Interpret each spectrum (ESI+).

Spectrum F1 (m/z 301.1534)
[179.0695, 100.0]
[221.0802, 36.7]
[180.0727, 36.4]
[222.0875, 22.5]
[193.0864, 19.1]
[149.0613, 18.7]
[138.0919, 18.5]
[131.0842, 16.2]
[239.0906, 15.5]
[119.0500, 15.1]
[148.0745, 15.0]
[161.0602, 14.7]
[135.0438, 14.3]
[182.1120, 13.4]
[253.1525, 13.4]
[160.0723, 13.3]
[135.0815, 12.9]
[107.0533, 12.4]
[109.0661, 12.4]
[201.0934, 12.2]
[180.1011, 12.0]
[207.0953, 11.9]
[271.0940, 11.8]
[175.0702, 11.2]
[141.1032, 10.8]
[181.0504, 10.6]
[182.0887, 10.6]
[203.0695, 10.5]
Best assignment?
Ion formula probably C17H21N2O3+. Possibly formed in the source. Confidence 0.61. tR 4.8 min.
Peak formulas, by exact mass: 203.0695 = C12H11O3+ (loss of C5H10N2); 193.0864 = C11H13O3+; 180.1011 = C10H14NO2+; 179.0695 = C10H11O3+; 161.0602 = C10H9O2+; 148.0745 = C9H10NO+; 141.1032 = C7H13N2O+; 138.0919 = C8H12NO+; 135.0815 = C9H11O+; 135.0438 = C8H7O2+; 119.0500 = C8H7O+; 109.0661 = C7H9O+

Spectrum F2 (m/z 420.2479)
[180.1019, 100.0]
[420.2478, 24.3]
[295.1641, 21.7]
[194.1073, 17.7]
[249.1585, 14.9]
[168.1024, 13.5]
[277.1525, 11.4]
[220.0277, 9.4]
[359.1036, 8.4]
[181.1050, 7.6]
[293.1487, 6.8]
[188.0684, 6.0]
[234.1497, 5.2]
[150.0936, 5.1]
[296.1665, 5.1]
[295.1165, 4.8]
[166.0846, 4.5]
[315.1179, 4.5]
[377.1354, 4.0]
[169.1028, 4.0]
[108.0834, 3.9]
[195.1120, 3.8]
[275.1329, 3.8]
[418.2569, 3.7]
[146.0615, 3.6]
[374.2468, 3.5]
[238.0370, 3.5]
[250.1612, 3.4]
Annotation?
Ion formula probably C22H34N3O5+. Confidence 0.59. tR 4.6 min.
Peak formulas, by exact mass: 420.2478 = precursor; 295.1641 = C15H23N2O4+; 293.1487 = C15H21N2O4+; 249.1585 = C14H21N2O2+; 234.1497 = C14H20NO2+; 180.1019 = C10H14NO2+; 168.1024 = C9H14NO2+

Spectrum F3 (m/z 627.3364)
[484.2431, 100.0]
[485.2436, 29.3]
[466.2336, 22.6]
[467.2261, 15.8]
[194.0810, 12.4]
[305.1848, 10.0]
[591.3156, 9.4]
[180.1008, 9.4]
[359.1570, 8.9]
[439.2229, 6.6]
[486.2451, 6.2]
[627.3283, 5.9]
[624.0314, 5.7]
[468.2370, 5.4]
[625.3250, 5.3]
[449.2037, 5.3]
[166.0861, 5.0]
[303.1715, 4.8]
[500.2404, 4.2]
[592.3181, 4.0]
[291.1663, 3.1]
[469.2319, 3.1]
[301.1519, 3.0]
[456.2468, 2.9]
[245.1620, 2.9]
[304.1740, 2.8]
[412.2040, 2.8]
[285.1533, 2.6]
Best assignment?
Likely formula C33H46N4O8 ([M+H]+, ion C33H47N4O8+). Class: Tetrapyrroles and derivatives. Confidence 0.84. tR 4.7 min.
Peak formulas, by exact mass: 591.3156 = C33H43N4O6+ (loss of 2 H2O); 484.2431 = C26H34N3O6+; 466.2336 = C26H32N3O5+; 449.2037 = C21H29N4O7+; 439.2229 = C25H31N2O5+; 359.1570 = C14H23N4O7+; 305.1848 = C17H25N2O3+; 303.1715 = C17H23N2O3+; 194.0810 = C10H12NO3+; 166.0861 = C9H12NO2+

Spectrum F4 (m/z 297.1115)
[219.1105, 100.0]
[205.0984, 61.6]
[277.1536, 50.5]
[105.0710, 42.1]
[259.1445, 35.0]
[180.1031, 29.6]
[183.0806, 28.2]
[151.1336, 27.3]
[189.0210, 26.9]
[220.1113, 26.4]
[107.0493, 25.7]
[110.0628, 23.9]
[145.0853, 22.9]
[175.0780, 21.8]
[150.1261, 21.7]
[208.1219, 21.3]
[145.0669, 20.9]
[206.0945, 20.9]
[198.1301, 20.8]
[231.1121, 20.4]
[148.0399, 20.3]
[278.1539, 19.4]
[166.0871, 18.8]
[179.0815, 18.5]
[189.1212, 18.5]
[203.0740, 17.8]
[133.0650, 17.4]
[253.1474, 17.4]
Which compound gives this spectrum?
Ion formula probably C18H17O4+. This ion alone may not settle the call. Some main peaks are unassigned, so the spectrum may be mixed. tR 4.8 min.

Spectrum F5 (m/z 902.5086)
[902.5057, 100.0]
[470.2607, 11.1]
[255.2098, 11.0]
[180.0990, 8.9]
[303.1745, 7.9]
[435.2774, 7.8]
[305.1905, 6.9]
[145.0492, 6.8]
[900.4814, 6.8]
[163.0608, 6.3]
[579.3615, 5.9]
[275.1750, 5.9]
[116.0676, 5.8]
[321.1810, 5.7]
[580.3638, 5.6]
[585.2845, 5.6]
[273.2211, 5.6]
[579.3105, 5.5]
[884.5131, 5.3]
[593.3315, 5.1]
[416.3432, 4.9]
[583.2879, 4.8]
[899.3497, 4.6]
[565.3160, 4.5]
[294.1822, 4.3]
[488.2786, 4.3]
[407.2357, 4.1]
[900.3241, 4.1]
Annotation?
Ion formula probably C45H76NO17+. Confidence 0.62. tR 5.0 min.
Peak formulas, by exact mass: 902.5057 = precursor; 593.3315 = C32H49O10+; 583.2879 = C25H45NO14+•; 580.3638 = C32H52O9+•; 488.2786 = C31H38NO4+; 470.2607 = C20H40NO11+; 416.3432 = C31H44+•; 407.2357 = C30H31O+; 305.1905 = C22H25O+; 303.1745 = C22H23O+; 294.1822 = C17H26O4+•; 273.2211 = C19H29O+; 255.2098 = C19H27+; 163.0608 = C6H11O5+; 145.0492 = C6H9O4+

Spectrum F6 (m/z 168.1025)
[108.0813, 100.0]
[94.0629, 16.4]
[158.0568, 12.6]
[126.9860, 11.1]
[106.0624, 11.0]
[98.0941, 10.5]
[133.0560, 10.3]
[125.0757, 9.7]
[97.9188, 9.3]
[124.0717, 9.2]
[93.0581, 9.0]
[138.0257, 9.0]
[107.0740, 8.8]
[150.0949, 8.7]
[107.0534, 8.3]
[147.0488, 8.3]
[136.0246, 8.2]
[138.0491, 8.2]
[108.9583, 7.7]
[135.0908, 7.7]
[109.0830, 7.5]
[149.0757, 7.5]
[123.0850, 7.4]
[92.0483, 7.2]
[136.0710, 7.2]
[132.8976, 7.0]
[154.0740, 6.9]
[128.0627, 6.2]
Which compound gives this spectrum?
Likely formula C9H13NO2 ([M+H]+, ion C9H14NO2+). Confidence 0.82. tR 4.6 min.
Peak formulas, by exact mass: 108.0813 = C7H10N+ (loss of C2H4O2); 92.0483 = C6H6N+ (loss of C3H8O2)

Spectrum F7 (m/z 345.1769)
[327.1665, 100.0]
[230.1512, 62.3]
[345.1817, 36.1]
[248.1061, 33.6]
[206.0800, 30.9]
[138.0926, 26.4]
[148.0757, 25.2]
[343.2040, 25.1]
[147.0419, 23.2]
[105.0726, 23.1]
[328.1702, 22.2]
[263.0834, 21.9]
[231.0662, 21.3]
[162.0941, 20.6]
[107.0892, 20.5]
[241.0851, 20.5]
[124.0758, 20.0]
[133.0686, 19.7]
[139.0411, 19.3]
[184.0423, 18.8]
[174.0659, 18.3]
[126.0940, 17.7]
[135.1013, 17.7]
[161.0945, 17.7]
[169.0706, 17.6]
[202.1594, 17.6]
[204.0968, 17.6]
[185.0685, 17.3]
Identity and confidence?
Losses from the precursor: H2O to 327.1665. Fragments with one fitting formula: 138.0926 C8H12NO+, 135.1013 C6H15O3+. Candidate ion formulas, none certain: C17H26N2NaO4+, score 0.08. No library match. tR 4.6 min.

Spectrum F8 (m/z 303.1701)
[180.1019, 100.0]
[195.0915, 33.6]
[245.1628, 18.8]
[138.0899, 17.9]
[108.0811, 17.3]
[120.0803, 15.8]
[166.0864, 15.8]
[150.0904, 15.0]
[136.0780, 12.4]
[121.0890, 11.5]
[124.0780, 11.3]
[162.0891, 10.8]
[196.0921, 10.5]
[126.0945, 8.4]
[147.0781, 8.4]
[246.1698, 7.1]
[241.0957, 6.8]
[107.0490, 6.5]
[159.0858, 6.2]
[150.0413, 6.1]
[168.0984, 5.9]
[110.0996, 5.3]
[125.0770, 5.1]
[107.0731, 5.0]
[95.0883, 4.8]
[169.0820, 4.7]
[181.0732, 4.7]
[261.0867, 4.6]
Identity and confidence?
Ion formula probably C17H23N2O3+. Confidence 0.59. tR 4.9 min.
Peak formulas, by exact mass: 241.0957 = C14H13N2O2+ (loss of C3H10O); 180.1019 = C10H14NO2+; 166.0864 = C9H12NO2+; 150.0904 = C9H12NO+; 121.0890 = C8H11N+•; 120.0803 = C8H10N+; 108.0811 = C7H10N+; 107.0490 = C7H7O+

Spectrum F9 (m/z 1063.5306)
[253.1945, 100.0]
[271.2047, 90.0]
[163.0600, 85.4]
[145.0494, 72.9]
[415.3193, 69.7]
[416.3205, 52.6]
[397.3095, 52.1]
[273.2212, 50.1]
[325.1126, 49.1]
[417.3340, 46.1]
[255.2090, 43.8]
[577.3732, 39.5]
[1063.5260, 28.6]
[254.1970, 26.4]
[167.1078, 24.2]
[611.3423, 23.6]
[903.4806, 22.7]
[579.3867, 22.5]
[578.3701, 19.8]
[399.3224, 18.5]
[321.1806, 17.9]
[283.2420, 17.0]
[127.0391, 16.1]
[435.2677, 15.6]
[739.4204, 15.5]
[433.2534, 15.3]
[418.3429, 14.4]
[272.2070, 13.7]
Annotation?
Tentatively CC(CCC1(O)OC2CC3C4CC=C5CC(OC6OC(CO)C(OC7OC(CO)C(O)C(O)C7OC7OC(CO)C(O)C(O)C7O)C(O)C6O)CCC5(C)C4CCC3(C)C2C1C)COC1OC(CO)C(O)C(O)C1O or a related isomer (C51H84O24, [M+H-H2O]+). Class: Steroids and steroid derivatives. Confidence 0.51. tR 5.0 min.
Peak formulas, by exact mass: 1063.5260 = precursor; 611.3423 = C32H51O11+; 435.2677 = C32H35O+; 433.2534 = C32H33O+; 418.3429 = C27H46O3+•; 417.3340 = C27H45O3+; 415.3193 = C27H43O3+; 397.3095 = C27H41O2+; 325.1126 = C12H21O10+; 283.2420 = C21H31+; 273.2212 = C19H29O+; 271.2047 = C19H27O+; 255.2090 = C19H27+; 253.1945 = C19H25+; 167.1078 = C10H15O2+; 163.0600 = C6H11O5+; 145.0494 = C6H9O4+; 127.0391 = C6H7O3+

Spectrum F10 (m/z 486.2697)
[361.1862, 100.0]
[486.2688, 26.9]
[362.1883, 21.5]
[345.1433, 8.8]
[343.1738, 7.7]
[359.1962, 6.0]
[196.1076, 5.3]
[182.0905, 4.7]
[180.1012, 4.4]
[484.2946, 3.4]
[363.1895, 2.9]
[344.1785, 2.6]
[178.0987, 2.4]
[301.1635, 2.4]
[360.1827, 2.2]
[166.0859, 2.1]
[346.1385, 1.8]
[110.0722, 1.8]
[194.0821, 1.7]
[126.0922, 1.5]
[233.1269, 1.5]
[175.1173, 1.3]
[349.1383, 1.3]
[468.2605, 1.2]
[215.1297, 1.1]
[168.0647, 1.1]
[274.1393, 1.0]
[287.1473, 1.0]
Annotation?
No formula scored well. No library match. tR 4.8 min.

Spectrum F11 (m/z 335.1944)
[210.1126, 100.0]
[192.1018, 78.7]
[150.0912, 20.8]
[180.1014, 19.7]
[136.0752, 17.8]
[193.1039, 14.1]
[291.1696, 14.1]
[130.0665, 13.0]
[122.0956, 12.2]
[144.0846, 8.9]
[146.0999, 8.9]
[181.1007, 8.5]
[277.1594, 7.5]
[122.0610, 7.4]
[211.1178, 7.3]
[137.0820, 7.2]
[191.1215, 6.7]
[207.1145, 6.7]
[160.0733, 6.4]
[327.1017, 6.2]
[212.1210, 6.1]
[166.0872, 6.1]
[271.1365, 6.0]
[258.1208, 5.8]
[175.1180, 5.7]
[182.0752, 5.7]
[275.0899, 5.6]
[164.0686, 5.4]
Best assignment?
Likely formula C18H26N2O4 ([M+H]+, ion C18H27N2O4+). A better scan would help confirm this. Confidence 0.73. tR 4.7 min.
Peak formulas, by exact mass: 291.1696 = C16H23N2O3+ (loss of C2H4O); 210.1126 = C11H16NO3+; 207.1145 = C11H15N2O2+; 192.1018 = C11H14NO2+; 181.1007 = C14H13+; 180.1014 = C10H14NO2+; 166.0872 = C9H12NO2+; 150.0912 = C9H12NO+; 137.0820 = C5H13O4+; 136.0752 = C8H10NO+; 122.0956 = C8H12N+; 122.0610 = C7H8NO+

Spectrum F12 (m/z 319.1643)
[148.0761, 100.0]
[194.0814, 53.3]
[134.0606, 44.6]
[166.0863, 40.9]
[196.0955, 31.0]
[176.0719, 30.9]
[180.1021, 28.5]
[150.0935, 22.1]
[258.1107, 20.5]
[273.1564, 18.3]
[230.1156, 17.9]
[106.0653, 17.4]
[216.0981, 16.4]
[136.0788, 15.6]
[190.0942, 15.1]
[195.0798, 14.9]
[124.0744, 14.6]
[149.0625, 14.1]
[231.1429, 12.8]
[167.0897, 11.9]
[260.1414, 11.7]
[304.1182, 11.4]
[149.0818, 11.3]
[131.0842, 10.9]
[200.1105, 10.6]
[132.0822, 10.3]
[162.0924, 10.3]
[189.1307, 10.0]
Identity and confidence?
Likely formula C17H22N2O4 ([M+H]+, ion C17H23N2O4+). Confidence 0.88. tR 4.7 min.
Peak formulas, by exact mass: 260.1414 = C16H20O3+•; 258.1107 = C15H16NO3+ (loss of C2H7NO); 196.0955 = C10H14NO3+; 195.0798 = C14H11O+; 194.0814 = C10H12NO3+; 180.1021 = C10H14NO2+; 176.0719 = C10H10NO2+; 166.0863 = C9H12NO2+; 162.0924 = C10H12NO+; 148.0761 = C9H10NO+; 134.0606 = C8H8NO+; 106.0653 = C7H8N+

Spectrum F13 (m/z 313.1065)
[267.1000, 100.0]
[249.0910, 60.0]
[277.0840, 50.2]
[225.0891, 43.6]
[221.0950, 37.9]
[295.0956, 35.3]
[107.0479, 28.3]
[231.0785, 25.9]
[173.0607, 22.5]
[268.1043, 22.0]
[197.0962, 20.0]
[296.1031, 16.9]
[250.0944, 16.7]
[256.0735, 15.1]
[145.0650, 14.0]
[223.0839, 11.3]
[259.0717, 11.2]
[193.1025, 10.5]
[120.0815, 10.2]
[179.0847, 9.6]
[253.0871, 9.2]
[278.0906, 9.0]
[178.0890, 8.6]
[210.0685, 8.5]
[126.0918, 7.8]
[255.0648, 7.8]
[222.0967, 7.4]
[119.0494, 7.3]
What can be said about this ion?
Losses from the precursor: H2O to 295.0956, CH2O2 + H2O to 249.0910. Fragments with one fitting formula: 120.0815 C8H10N+. No formula scored well. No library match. tR 4.6 min.

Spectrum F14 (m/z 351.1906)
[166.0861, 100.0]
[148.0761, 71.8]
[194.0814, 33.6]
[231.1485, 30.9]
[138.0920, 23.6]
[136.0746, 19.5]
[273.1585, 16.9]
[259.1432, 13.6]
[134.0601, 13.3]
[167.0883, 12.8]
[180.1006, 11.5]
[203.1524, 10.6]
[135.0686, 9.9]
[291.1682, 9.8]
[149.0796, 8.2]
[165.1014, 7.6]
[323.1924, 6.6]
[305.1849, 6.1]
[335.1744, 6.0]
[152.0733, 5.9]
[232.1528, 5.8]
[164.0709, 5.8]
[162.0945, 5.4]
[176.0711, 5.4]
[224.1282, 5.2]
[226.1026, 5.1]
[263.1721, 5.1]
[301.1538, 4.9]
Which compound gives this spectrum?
Ion formula probably C18H27N2O5+. Confidence 0.64. tR 4.8 min.
Peak formulas, by exact mass: 305.1849 = C17H25N2O3+ (loss of CH2O2); 301.1538 = C17H21N2O3+ (loss of CH6O2); 291.1682 = C16H23N2O3+ (loss of C2H4O2); 273.1585 = C16H21N2O2+ (loss of C2H6O3); 259.1432 = C15H19N2O2+ (loss of C3H8O3); 231.1485 = C14H19N2O+; 224.1282 = C12H18NO3+; 194.0814 = C10H12NO3+; 180.1006 = C10H14NO2+; 176.0711 = C10H10NO2+; 166.0861 = C9H12NO2+; 165.1014 = C9H13N2O+; 164.0709 = C9H10NO2+; 148.0761 = C9H10NO+; 138.0920 = C8H12NO+; 136.0746 = C8H10NO+; 134.0601 = C8H8NO+

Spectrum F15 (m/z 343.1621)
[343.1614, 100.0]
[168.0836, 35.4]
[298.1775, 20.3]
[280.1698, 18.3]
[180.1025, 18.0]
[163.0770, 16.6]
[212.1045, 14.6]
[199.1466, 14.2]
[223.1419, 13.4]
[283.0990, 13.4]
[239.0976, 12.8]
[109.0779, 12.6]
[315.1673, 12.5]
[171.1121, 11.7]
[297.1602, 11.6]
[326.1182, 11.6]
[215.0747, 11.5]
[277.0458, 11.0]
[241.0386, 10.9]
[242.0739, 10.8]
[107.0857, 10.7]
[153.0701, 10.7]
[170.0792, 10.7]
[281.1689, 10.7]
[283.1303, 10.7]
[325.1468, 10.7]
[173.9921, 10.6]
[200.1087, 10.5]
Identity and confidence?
Ion formula probably C17H24N2NaO4+. This ion alone may not settle the call. tR 5.0 min.

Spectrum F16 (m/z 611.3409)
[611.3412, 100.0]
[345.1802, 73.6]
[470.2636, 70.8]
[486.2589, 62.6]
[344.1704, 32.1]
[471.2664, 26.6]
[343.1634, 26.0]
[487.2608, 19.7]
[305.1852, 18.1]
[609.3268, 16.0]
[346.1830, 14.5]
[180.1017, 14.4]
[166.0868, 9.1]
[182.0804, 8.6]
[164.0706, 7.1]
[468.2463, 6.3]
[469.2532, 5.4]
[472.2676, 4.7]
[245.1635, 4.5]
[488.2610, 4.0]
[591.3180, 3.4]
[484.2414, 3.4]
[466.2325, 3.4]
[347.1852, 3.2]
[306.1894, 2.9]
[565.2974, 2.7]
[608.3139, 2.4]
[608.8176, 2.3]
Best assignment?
Likely formula C33H46N4O7 ([M+H]+, ion C33H47N4O7+). Class: Tetrapyrroles and derivatives. A better scan would help confirm this. Confidence 0.79. tR 4.6 min.
Peak formulas, by exact mass: 611.3412 = precursor; 486.2589 = C26H36N3O6+; 484.2414 = C26H34N3O6+; 470.2636 = C26H36N3O5+; 468.2463 = C26H34N3O5+; 466.2325 = C26H32N3O5+; 345.1802 = C19H25N2O4+; 344.1704 = C16H26NO7+; 305.1852 = C17H25N2O3+; 245.1635 = C15H21N2O+; 182.0804 = C9H12NO3+; 180.1017 = C10H14NO2+; 166.0868 = C9H12NO2+; 164.0706 = C9H10NO2+

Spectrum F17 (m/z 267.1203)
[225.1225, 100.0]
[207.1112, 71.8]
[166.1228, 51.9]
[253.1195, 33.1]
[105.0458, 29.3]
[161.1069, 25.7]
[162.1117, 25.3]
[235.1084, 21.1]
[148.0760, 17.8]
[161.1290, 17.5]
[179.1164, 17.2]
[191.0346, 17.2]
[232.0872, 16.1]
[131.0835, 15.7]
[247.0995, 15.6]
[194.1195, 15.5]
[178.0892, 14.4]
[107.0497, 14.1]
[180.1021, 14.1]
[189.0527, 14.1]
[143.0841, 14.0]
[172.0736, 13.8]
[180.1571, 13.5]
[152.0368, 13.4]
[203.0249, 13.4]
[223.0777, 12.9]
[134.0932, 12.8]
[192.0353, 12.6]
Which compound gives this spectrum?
Ion formula probably C14H19O5+. A better scan would help confirm this. Some main peaks are unassigned, so the spectrum may be mixed. tR 4.7 min.

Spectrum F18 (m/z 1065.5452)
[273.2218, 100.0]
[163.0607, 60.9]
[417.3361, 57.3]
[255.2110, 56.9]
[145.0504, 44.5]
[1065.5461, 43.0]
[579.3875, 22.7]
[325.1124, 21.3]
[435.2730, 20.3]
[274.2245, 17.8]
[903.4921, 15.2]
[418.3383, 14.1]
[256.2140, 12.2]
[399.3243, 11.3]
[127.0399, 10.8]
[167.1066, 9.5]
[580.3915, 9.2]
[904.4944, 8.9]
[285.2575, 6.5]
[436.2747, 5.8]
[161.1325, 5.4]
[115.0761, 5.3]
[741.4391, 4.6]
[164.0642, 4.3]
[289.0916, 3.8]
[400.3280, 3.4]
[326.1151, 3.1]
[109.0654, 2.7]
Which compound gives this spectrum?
Ion formula probably C51H83O23+. Class: Steroids and steroid derivatives. What was isolated is the M+2 isotope of that ion. Confidence 0.88. tR 5.0 min.

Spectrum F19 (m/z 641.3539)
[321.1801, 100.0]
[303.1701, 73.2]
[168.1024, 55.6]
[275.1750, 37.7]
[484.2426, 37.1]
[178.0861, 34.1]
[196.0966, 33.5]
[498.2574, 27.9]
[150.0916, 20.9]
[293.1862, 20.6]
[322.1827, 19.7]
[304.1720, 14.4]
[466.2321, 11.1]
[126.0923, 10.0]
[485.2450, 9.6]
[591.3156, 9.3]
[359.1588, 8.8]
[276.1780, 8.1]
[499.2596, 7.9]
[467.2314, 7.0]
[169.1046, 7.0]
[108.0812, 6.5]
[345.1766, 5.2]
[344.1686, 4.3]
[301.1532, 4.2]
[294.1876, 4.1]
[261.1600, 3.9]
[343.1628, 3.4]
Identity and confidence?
Ion formula probably C34H49N4O8+. This ion alone may not settle the call. Confidence 0.84. tR 4.9 min.
Peak formulas, by exact mass: 591.3156 = C33H43N4O6+ (loss of CH6O2); 498.2574 = C27H36N3O6+; 484.2426 = C26H34N3O6+; 467.2314 = C25H31N4O5+; 466.2321 = C26H32N3O5+; 345.1766 = C14H25N4O6+; 344.1686 = C16H26NO7+; 321.1801 = C17H25N2O4+; 303.1701 = C17H23N2O3+; 293.1862 = C16H25N2O3+; 275.1750 = C16H23N2O2+; 196.0966 = C10H14NO3+; 178.0861 = C10H12NO2+; 168.1024 = C9H14NO2+; 150.0916 = C9H12NO+; 126.0923 = C7H12NO+; 108.0812 = C7H10N+

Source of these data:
Sample origin: Homo sapiens
MS platform: maXis
Preparation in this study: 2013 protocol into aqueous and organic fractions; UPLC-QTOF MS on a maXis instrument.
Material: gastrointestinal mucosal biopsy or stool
Method: aqueous extract, maXis
Title: Human dataset
Accession: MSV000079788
